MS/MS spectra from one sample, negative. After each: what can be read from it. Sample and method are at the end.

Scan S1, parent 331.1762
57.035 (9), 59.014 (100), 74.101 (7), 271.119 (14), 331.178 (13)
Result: Ion formula probably C16H27O7-. The spectrum may be mixed. RT = 27.0 min Collision energy 30.
Assigned peaks: 57.035 C3H5O-; 59.014 C2H3O2-; 271.119 C13H19O6- (C3H8O lost); 331.178 precursor

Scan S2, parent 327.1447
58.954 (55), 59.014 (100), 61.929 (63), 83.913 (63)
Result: Ion formula probably C16H23O7-. This scan alone may not settle the call. Much of the strong signal is not assigned to this ion. The spectrum may be mixed. RT = 27.0 min Collision energy 30.

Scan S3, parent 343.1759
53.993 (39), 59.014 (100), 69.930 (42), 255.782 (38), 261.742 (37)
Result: Ion formula probably C17H27O7-. Much of the strong signal is not assigned to this ion. The spectrum may be mixed. RT = 27.0 min Collision energy 30.

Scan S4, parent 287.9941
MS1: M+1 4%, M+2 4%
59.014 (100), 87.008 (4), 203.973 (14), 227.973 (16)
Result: Mass differences fit C2H4O2 to 227.973. Formula candidates: C8H8N3O5P2- 0.62; C6H11NO8PS- 0.37. If right, neutral C8H9N3O5P2, [M-H]-. If C8H8N3O5P2-: main product ions: 227.973 C6H4N3O3P2-, 203.973 C4H4N3O3P2-, 59.014 C2H3O2-. RT = 27.0 min Collision energy 30.

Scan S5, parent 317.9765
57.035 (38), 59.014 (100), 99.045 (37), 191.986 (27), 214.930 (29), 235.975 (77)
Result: Likely salt cluster ion: C6H11NO8PNaK-. This scan alone may not settle the call. The spectrum may be mixed. RT = 27.0 min Collision energy 30.

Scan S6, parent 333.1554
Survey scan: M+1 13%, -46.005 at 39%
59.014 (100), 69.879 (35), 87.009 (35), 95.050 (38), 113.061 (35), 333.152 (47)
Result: Ion formula probably C15H25O8-. RT = 27.0 min Collision energy 30.
Assigned peaks: 59.014 C2H3O2-; 87.009 C3H3O3-; 95.050 C6H7O-; 113.061 C6H9O2-; 333.152 precursor

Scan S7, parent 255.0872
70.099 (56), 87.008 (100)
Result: Ion formula probably C12H15O6-. This scan alone may not settle the call. The spectrum may be mixed. RT = 27.0 min Collision energy 30.
Assigned peaks: 87.008 C3H3O3-

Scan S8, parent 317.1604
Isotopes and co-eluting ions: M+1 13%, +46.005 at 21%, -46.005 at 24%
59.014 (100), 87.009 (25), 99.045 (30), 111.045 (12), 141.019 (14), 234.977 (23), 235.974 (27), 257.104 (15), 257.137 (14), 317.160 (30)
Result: Ion formula probably C15H25O7-. RT = 27.0 min Collision energy 30.
Assigned peaks: 59.014 C2H3O2-; 87.009 C3H3O3-; 99.045 C5H7O2-; 111.045 C6H7O2-; 141.019 C6H5O4-; 257.104 C12H17O6- (C3H8O lost); 317.160 precursor

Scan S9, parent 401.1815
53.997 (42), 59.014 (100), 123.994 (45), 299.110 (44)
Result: Ion formula probably C19H29O9-. This scan alone may not settle the call. Much of the strong signal is not assigned to this ion. The spectrum may be mixed. RT = 27.0 min Collision energy 30.

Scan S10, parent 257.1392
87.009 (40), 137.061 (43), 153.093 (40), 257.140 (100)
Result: The ion is C13H21O5-. This scan alone may not settle the call. The spectrum may be mixed. RT = 27.0 min Collision energy 30.
Assigned peaks: 87.009 C3H3O3-; 137.061 C8H9O2-; 257.140 precursor

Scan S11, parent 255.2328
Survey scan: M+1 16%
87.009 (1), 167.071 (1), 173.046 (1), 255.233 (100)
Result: The ion is C16H31O2-. This scan alone may not settle the call. RT = 27.0 min Collision energy 30.

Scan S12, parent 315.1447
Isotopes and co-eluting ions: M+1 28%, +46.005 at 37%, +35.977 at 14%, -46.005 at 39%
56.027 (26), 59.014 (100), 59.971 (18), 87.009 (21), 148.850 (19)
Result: The ion is C15H23O7-. This scan alone may not settle the call. RT = 27.0 min Collision energy 30.
Assigned peaks: 59.014 C2H3O2-; 87.009 C3H3O3-

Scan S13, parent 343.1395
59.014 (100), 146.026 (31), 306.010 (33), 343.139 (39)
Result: The ion is C16H23O8-. This scan alone may not settle the call. The spectrum may be mixed. RT = 27.0 min Collision energy 30.
Assigned peaks: 59.014 C2H3O2-; 343.139 precursor

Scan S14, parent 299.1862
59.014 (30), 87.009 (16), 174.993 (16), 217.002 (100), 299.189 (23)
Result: Ion formula probably C16H27O5-. This ion alone may not settle the call. Much of the strong signal is not assigned to this ion. The spectrum may be mixed. RT = 27.0 min Collision energy 30.

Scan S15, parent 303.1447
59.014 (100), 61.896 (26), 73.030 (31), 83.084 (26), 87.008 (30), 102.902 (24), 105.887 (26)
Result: Ion formula probably C14H23O7-. The spectrum may be mixed. RT = 27.0 min Collision energy 30.
Assigned peaks: 59.014 C2H3O2-; 73.030 C3H5O2-; 87.008 C3H3O3-

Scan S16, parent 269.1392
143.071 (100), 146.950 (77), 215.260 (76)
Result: The ion is C14H21O5-. The spectrum may be mixed. RT = 27.0 min Collision energy 30.

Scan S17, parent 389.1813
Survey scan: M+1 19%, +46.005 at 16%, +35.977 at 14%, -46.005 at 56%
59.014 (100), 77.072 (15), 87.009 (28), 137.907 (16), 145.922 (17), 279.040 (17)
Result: Ion formula probably C18H29O9-. RT = 27.0 min Collision energy 30.
Assigned peaks: 59.014 C2H3O2-; 87.009 C3H3O3-

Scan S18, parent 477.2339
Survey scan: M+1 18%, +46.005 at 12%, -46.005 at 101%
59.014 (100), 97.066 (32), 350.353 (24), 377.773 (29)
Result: Ion formula probably C22H37O11-. This scan alone may not settle the call. RT = 27.0 min Collision energy 30.
Assigned peaks: 59.014 C2H3O2-; 97.066 C6H9O-

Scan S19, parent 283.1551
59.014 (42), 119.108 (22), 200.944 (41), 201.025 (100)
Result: Ion formula probably C15H23O5-. This scan alone may not settle the call. The spectrum may be mixed. RT = 27.0 min Collision energy 30.

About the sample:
Organism: Caenorhabditis elegans
Acquired on: Thermo Orbitrap ID-X Tribrid
This injection: method: negative mode lipidomics, C18; time: day 1 adult; material: whole worms (day 1 adults); genotype: wild type; medium: NGM plates with OP50, 51 mM NaCl; sample source: C.Elegans tissue
Project: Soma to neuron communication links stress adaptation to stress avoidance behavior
